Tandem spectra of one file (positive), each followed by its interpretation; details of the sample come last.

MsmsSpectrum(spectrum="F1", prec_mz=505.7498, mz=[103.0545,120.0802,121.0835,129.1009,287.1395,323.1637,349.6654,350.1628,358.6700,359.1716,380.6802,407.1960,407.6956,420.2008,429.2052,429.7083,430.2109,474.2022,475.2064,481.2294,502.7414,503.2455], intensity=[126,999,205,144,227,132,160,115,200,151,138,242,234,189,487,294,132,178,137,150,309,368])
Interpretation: By mass alone: 120.0802 C8H10N+, 103.0545 C8H7+. Possible markers: 120.0802 (phenylalanine immonium). RT = 259 s

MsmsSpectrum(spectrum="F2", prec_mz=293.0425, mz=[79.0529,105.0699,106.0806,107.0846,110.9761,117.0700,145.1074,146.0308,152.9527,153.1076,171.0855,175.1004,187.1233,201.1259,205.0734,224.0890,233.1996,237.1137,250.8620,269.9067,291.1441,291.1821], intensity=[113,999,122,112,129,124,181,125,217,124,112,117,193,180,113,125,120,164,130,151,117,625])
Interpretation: By mass alone: 107.0846 C8H11+, 105.0699 C8H9+. RT = 268 s

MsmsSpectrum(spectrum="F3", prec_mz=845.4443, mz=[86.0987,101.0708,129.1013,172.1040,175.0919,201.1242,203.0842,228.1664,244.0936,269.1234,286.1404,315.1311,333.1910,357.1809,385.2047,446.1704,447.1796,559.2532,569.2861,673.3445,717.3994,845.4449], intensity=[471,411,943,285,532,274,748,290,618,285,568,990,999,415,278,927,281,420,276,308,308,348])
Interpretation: By mass alone: 101.0708 C4H9N2O+. RT = 283 s

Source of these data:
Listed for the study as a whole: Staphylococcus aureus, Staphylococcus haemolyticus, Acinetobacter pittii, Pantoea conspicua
Instrument: maXis
Preparation in this study: 50% MeOH extraction of bacterial isolates; C18 reversed-phase UHPLC, Bruker maXis Impact QTOF, positive mode LC-MS/MS, 5 uL injection.
Extract: 50% methanol
Material: bacterial isolate extract
Method: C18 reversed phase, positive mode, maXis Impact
Project: Metabolome vs Metagenome Project
MassIVE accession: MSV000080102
